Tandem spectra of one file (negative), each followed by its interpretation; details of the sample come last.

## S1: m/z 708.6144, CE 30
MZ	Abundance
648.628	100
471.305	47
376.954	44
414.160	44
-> Best ion formula, uncertain: C43H82NO6-. This ion alone may not settle the call. Much of the strong signal is not assigned to this ion. The spectrum may be mixed. Observed at 18.9 min.

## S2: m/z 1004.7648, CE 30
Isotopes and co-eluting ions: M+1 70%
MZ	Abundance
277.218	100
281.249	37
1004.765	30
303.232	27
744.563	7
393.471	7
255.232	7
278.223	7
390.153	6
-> Peaks explained: 281.249 C18H33O2-, 277.218 C18H29O2-. Best ion formula, uncertain: C59H107NO9P-. Observed at 19.1 min.
Chance of each structure for C59H108NO9P [M-H]-: CCC=CCC=CCC=CCCCCCCCC(=O)OCC(COP(=O)(O)OCCNC(=O)CCCCCCCCCCCCCCCCC)OC(=O)CCCCC=CCCCCCCCCCCC: 13% | not listed: 87%

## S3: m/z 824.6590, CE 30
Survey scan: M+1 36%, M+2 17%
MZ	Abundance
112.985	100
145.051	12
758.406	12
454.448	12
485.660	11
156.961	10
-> A weak lead: Cer 44:0;O4, C44H89NO5, [M+CF3COO]-. This ion alone may not settle the call. Observed at 19.2 min.

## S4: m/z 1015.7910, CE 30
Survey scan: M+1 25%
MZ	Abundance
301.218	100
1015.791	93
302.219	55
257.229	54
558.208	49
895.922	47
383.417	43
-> Ion formula C61H109NO8P-; adduct and structure open. What was isolated is the M+1 isotope of that ion. Observed at 19.3 min.

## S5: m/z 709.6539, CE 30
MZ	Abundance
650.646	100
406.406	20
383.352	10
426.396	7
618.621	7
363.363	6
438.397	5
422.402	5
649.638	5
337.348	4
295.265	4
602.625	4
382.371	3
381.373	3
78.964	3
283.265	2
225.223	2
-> A weak lead: Cer 42:1;O2, C42H83NO3, [M+CH3COO]-. What was isolated is the M+1 isotope of that ion. The spectrum may be mixed. Observed at 19.3 min.

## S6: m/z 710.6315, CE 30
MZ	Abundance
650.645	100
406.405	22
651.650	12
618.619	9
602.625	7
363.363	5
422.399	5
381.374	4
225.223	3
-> Candidate ion formulas, none certain: C43H84NO6-, score 0.54. Assuming C43H84NO6-: main product ions: 618.619 C41H80NO2-, 602.625 C41H80NO-, 406.405 C27H52NO-, 363.363 C25H47O-. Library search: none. The spectrum may be mixed. Observed at 19.4 min.

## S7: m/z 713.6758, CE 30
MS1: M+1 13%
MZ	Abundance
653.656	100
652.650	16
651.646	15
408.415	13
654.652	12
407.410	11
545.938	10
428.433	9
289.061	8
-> Neutral losses: C2H4O2 to 653.656. Candidate ion formulas, none certain: C43H89N2O5-, score 0.19. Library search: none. Observed at 19.5 min.

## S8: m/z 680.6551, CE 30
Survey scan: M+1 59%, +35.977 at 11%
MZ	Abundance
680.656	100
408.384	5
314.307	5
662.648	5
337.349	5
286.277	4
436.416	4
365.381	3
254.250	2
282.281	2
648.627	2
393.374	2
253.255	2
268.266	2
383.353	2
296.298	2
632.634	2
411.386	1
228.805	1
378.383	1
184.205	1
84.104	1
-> Fragment formulas: 436.416 C28H54NO2-, 408.384 C26H50NO2-, 314.307 C19H40NO2-, 254.250 C16H32NO-. C43H86NO4-; most likely C43H87NO4 as [M-H]-. No structure assigned. Observed at 19.5 min.

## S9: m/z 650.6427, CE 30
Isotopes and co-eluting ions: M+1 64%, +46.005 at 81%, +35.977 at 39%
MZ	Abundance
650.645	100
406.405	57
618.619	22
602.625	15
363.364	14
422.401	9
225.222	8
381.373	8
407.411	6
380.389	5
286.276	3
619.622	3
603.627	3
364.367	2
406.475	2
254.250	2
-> No formula scored well. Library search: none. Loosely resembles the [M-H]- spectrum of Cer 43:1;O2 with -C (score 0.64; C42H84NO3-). Observed at 19.5 min.

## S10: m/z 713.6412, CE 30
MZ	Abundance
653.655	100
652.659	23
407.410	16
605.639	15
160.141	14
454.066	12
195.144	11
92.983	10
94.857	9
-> Candidate ion formulas, none certain: C42H85N2O6-, score 0.21. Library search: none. The spectrum may be mixed. Observed at 19.5 min.

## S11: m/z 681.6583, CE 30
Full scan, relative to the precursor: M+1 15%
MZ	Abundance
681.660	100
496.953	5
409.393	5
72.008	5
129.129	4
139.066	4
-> Ion formula C43H86NO4-; adduct and structure open. What was isolated is the M+1 isotope of that ion. Observed at 19.5 min.

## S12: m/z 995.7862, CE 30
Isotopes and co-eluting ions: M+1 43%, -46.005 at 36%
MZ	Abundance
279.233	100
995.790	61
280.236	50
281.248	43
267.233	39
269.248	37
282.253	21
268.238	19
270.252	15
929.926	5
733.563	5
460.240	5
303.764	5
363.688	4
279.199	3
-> Ion formula C58H109NO9P-; adduct and structure open. Class: Glycerophospholipids. What was isolated is the M+1 isotope of that ion. Observed at 19.6 min.

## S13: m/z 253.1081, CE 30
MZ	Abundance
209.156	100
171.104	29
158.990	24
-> Best ion formula, uncertain: C13H17O5-. This ion alone may not settle the call. The spectrum may be mixed. Observed at 20.1 min.

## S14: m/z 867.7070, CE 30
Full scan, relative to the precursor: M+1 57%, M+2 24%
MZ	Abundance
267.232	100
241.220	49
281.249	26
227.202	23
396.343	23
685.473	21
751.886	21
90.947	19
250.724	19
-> Assigned ions: 281.249 C18H33O2-, 267.232 C17H31O2-. Best ion formula, uncertain: C55H95O7-. Observed at 20.1 min.

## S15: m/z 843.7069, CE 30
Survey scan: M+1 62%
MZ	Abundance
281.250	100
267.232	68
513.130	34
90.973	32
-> Best ion formula, uncertain: C53H95O7-. Observed at 20.3 min.

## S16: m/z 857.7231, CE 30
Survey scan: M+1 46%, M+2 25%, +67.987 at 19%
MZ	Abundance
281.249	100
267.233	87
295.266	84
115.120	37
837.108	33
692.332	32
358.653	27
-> Fragments: 281.249 C18H33O2-, 267.233 C17H31O2-. Best ion formula, uncertain: C54H97O7-. Observed at 20.5 min.

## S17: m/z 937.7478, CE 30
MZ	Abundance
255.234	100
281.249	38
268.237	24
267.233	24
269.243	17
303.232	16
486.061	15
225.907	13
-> Fragments: 303.232 C20H31O2-, 281.249 C18H33O2-, 267.233 C17H31O2-, 255.234 C16H31O2-. Best ion formula, uncertain: C59H101O8-. The spectrum may be mixed. Observed at 20.7 min.

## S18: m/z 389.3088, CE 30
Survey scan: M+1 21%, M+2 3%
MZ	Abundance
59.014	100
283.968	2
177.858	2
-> Candidate ion formulas, none certain: C22H45O3S-, score 0.47. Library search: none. Observed at 21.3 min.

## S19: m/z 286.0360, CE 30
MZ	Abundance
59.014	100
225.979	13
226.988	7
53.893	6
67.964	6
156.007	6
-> Candidate ion formulas, none certain: C8H14Cl2N3O4-, score 0.09. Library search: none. The spectrum may be mixed. Observed at 21.6 min.

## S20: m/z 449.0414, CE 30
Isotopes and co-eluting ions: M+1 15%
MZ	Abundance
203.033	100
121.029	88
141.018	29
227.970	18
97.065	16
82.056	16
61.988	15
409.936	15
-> Candidate ion formulas, none certain: C17H15N4O7P2-, score 0.40. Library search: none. Observed at 24.7 min.

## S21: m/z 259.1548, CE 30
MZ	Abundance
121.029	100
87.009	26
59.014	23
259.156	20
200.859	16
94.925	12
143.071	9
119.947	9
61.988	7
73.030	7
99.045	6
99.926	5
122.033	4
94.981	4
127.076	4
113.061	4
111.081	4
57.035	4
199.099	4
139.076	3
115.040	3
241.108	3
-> Assigned ions: 143.071 C7H11O3-, 121.029 C7H5O2-, 87.009 C3H3O3-, 59.014 C2H3O2-. Best ion formula, uncertain: C13H23O5-. The spectrum may be mixed. Observed at 25.2 min.

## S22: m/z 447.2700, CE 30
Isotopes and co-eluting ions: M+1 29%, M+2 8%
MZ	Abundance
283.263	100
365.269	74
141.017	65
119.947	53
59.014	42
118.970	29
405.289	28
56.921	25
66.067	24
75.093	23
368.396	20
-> No formula scored well. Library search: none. Observed at 26.0 min.

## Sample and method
Organism or sample type: Caenorhabditis elegans
Mass spectrometer: Thermo Orbitrap ID-X Tribrid
Preparation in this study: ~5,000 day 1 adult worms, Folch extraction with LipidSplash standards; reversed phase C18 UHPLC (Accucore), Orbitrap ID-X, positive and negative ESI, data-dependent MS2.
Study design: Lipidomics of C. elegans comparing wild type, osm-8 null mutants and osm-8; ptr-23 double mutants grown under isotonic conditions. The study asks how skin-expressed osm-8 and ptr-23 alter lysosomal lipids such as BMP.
Method: negative mode lipidomics, C18
Medium: NGM plates with OP50, 51 mM NaCl
Material: whole worms (day 1 adults)
Genotype: wild type
Time: day 1 adult
Data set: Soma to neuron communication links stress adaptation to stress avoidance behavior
